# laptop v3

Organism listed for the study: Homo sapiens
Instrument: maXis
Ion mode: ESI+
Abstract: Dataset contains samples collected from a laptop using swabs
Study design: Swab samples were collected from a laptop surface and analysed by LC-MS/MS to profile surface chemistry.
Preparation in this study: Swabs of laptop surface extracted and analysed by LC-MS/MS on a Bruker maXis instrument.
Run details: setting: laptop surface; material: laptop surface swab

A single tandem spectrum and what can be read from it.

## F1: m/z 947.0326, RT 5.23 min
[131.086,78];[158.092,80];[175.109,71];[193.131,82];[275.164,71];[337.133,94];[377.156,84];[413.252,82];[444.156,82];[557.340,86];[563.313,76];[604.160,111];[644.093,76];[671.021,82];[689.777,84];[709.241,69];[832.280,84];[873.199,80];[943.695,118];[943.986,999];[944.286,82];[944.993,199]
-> Formula: undetermined. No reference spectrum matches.
